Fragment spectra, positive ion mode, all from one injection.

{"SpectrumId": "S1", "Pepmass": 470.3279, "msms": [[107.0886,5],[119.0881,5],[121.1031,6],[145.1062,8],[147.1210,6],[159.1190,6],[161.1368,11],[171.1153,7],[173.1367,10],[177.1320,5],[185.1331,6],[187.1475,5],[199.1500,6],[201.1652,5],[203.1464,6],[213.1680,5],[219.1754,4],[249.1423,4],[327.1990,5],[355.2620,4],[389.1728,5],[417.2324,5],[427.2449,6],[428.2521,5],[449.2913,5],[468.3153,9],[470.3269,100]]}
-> The ion is C29H44NO4+. This scan alone may not settle the call. Observed at 279 s.

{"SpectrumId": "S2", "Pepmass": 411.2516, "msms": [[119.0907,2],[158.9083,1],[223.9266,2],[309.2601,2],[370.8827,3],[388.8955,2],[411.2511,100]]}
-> The ion is C24H36NaO4+. Another ion of the same compound would help confirm this. Observed at 344 s.

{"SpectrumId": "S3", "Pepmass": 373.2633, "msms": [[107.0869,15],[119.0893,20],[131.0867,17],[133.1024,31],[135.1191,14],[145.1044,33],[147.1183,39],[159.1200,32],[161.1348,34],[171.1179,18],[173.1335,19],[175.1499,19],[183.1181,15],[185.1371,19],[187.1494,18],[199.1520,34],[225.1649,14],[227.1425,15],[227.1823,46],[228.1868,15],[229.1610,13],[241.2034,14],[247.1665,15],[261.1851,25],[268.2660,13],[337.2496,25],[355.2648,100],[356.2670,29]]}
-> By mass alone: 161.1348 C12H17+, 147.1183 C11H15+, 135.1191 C10H15+, 133.1024 C10H13+, 131.0867 C10H11+, 107.0869 C8H11+. No formula scored well. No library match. Observed at 347 s.

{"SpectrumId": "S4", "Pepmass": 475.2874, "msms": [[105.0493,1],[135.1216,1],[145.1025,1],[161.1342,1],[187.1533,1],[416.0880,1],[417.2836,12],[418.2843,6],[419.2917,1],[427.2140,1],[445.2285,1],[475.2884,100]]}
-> Likely formula C22H44O9 ([M+Na]+, ion C22H44NaO9+). This scan alone may not settle the call. (p = 0.76). Observed at 350 s.
Candidates for C22H44O9 [M+Na]+, with the chance of each: CCCCCCCCOCCOCCOCCOCCOCCOCCOCC(=O)O: 33%; not listed: 67%
Assigned peaks: 475.2884: precursor; 417.2836: C20H42NaO7+ (C2H2O2 lost); 161.1342: C12H17+; 145.1025: C11H13+

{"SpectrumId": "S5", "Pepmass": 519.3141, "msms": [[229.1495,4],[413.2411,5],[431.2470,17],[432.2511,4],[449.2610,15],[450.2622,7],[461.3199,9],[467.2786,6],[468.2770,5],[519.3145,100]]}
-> Tentative composition C24H48NaO10+. This scan alone may not settle the call. (p = 0.82). Observed at 354 s.
Assigned peaks: 519.3145: precursor; 461.3199: C24H45O8+ (H3NaO2 lost); 413.2411: C18H37O10+ (C6H11Na lost)

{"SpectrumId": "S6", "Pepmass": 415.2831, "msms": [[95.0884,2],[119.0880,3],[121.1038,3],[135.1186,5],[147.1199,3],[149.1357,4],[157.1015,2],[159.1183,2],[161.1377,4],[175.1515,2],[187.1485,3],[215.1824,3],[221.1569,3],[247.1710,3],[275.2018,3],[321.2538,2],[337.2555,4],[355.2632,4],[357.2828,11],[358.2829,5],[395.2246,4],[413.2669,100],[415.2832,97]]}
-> The ion is C24H40NaO4+. Observed at 360 s.

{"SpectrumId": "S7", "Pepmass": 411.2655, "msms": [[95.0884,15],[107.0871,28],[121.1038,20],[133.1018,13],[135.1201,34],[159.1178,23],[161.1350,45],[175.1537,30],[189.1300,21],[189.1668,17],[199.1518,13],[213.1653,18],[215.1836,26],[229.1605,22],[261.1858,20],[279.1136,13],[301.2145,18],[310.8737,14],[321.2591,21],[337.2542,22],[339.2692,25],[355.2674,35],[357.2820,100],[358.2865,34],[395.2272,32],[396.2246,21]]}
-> Tentative composition C20H35N4O5+. This spectrum alone may not be enough to confirm it. (p = 0.54). Observed at 362 s.
Candidates for C20H34N4O5 [M+H]+, with the chance of each: CC(C)C(N)C(=O)NC(C(=O)N1CCCC1C(=O)N1CCCC1C(=O)O)C(C)C: 28%; not listed: 72%
Assigned peaks: 339.2692: C19H35N2O3+ (CN2O2 lost); 337.2542: C19H33N2O3+ (CH2N2O2 lost); 321.2591: C19H33N2O2+ (CH2N2O3 lost); 301.2145: C15H29N2O4+ (C5H6N2O lost); 229.1605: C16H21O+ (C4H14N4O4 lost); 215.1836: C16H23+ (C4H12N4O5 lost); 213.1653: C16H21+ (C4H14N4O5 lost); 199.1518: C15H19+; 189.1668: C14H21+; 189.1300: C13H17O+; 161.1350: C12H17+; 159.1178: C12H15+; 133.1018: C10H13+; 121.1038: C9H13+; 107.0871: C8H11+

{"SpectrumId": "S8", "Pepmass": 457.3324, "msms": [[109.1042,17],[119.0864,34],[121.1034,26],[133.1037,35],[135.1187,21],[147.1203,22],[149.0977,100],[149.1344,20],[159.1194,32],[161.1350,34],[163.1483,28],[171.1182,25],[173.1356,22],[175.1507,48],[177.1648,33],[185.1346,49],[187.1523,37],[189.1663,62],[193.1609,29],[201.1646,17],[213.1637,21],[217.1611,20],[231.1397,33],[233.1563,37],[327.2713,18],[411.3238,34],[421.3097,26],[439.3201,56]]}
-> Likely formula C29H44O4 ([M+H]+, ion C29H45O4+). (p = 0.85). Observed at 379 s.
Candidates for C29H44O4 [M+H]+, with the chance of each: 30-Norhederagenin, C=C1CCC2(C(=O)O)CCC3(C)C(=CCC4C5(C)CCC(O)C(C)(CO)C5CCC43C)C2C1: 11%; CC(C)=CCCC1=C2C(CC3(C)C2CC(O)C2C4(C)CCC(O)C(C)C4CCC23C)OC1=O: 4%; not listed: 85%
Assigned peaks: 327.2713: C23H35O+ (C6H10O3 lost); 233.1563: C15H21O2+; 231.1397: C15H19O2+; 217.1611: C15H21O+; 201.1646: C15H21+; 193.1609: C13H21O+; 189.1663: C14H21+; 185.1346: C14H17+; 177.1648: C13H21+; 175.1507: C13H19+; 173.1356: C13H17+; 171.1182: C13H15+; 161.1350: C12H17+; 159.1194: C12H15+; 149.1344: C11H17+; 149.0977: C10H13O+; 135.1187: C10H15+; 133.1037: C10H13+; 121.1034: C9H13+; 119.0864: C9H11+

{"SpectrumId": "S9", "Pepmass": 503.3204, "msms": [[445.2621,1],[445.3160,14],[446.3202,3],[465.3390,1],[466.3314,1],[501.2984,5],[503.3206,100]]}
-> Likely formula C24H48O9 ([M+Na]+, ion C24H48NaO9+). (p = 0.80). Observed at 394 s.
Candidates for C24H48O9 [M+Na]+, with the chance of each: CCCCCCCCCCOCCOCCOCCOCCOCCOCCOCC(=O)O: 46%; not listed: 54%
Assigned peaks: 503.3206: precursor; 445.3160: C22H46NaO7+ (C2H2O2 lost)

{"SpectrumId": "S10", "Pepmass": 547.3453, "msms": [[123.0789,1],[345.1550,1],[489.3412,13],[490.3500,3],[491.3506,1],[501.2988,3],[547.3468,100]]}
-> Likely formula C26H52O10 ([M+Na]+, ion C26H52NaO10+). This scan alone may not settle the call. (p = 0.84). Observed at 396 s.
Candidates for C26H52O10 [M+Na]+, with the chance of each: CCCCCCCCCCOCCOCCOCCOCCOCCOCCOCCOCC(=O)O: 37%; not listed: 63%
Assigned peaks: 547.3468: precursor; 489.3412: C24H50NaO8+ (C2H2O2 lost); 345.1550: C14H26NaO8+; 123.0789: C6H12NaO+

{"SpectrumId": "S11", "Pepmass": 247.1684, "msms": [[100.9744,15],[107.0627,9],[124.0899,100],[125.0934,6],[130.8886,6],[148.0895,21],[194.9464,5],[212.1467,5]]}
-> Tentative composition C12H19N6+. This spectrum alone may not be enough to confirm it. Much of the strong signal is not assigned to this ion. Observed at 410 s.

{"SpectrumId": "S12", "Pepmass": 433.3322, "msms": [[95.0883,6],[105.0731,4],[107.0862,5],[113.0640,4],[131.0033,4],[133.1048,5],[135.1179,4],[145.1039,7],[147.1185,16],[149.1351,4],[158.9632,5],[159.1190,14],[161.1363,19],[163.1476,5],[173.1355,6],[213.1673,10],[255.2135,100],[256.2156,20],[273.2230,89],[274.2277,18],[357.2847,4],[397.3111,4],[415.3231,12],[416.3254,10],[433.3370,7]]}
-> Tentatively Barbourgenin, CC1C2C(CC3C4CCC5CC(O)CCC5(C)C4CCC32C)OC12CCC(CO)CO2 or a related isomer (C27H44O4, [M+H]+). (p = 0.50). Observed at 421 s.
Assigned peaks: 433.3370: precursor; 415.3231: C27H43O3+ (H2O lost); 357.2847: C24H37O2+ (C3H8O2 lost); 273.2230: C19H29O+ (C8H16O3 lost); 255.2135: C19H27+ (C8H18O4 lost); 213.1673: C16H21+; 173.1355: C13H17+; 159.1190: C12H15+; 149.1351: C11H17+; 147.1185: C11H15+; 145.1039: C11H13+; 107.0862: C8H11+

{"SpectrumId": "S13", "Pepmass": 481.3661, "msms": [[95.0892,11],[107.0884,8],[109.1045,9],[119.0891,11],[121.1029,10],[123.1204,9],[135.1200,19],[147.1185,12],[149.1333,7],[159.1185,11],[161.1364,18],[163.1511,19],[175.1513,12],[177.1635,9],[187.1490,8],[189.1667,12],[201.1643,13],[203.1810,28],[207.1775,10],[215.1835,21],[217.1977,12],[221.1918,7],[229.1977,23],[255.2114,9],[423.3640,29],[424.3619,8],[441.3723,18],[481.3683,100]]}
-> Likely formula C30H50O3 ([M+Na]+, ion C30H50NaO3+). (p = 0.86). Observed at 437 s.
Assigned peaks: 481.3683: precursor; 229.1977: C17H25+; 217.1977: C16H25+; 215.1835: C16H23+; 207.1775: C14H23O+; 203.1810: C15H23+; 189.1667: C14H21+; 175.1513: C13H19+; 163.1511: C12H19+; 159.1185: C12H15+; 149.1333: C11H17+; 147.1185: C11H15+; 121.1029: C9H13+

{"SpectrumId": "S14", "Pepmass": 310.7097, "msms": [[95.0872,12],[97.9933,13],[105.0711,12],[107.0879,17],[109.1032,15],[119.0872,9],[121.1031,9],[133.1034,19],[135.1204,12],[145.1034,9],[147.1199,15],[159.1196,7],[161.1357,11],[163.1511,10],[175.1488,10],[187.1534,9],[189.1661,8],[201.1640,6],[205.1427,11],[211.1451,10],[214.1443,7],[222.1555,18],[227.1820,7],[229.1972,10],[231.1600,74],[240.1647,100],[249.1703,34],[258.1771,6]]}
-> By mass alone: 109.1032 C8H13+, 107.0879 C8H11+, 105.0711 C8H9+, 95.0872 C7H11+. No formula scored well. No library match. Observed at 437 s.

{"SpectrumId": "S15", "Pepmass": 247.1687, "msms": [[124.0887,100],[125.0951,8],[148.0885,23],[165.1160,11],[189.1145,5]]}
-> Tentative composition C12H19N6+. (p = 0.74). Observed at 440 s.
Assigned peaks: 189.1145: C10H13N4+ (C2H6N2 lost); 165.1160: C8H13N4+ (C4H6N2 lost); 148.0885: C8H10N3+ (C4H9N3 lost); 124.0887: C6H10N3+ (C6H9N3 lost)

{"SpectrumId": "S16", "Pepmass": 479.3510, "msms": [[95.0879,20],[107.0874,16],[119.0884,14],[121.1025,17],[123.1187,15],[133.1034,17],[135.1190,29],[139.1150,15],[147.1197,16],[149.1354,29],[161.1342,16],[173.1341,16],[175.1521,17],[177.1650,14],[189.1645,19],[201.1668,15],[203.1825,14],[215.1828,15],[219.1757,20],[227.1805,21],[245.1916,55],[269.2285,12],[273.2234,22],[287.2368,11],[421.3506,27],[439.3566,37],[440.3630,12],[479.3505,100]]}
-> By mass alone: 161.1342 C12H17+, 149.1354 C11H17+, 135.1190 C10H15+, 133.1034 C10H13+, 123.1187 C9H15+, 121.1025 C9H13+, 107.0874 C8H11+, 95.0879 C7H11+. Tentative formulas, best first: C27H47N2O5+, score 0.22. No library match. Observed at 447 s.

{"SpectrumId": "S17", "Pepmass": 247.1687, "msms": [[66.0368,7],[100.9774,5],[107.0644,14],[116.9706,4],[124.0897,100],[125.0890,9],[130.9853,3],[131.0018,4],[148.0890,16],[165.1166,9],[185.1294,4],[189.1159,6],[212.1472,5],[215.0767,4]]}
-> Tentative composition C12H19N6+. This scan alone may not settle the call. Much of the strong signal is not assigned to this ion. Observed at 472 s.

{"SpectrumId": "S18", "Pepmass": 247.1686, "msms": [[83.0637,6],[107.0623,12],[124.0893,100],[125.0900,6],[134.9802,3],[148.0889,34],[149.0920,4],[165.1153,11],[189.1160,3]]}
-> Tentative composition C12H19N6+. (p = 0.74). Observed at 502 s.
Assigned peaks: 165.1153: C8H13N4+ (C4H6N2 lost); 148.0889: C8H10N3+ (C4H9N3 lost); 124.0893: C6H10N3+ (C6H9N3 lost); 107.0623: C6H7N2+ (C6H12N4 lost)

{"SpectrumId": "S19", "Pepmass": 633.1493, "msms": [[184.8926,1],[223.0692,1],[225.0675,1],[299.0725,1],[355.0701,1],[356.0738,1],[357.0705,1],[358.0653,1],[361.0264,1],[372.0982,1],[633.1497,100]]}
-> Tentative composition C27H30NaO16+. This scan alone may not settle the call. (p = 0.73). Observed at 539 s.

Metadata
Organism: Mus musculus
MS platform: maXis
Sample: genotype: TH-Cre; treatment: activating DREADD virus with C21; time: day 9 of C21; material: feces
MassIVE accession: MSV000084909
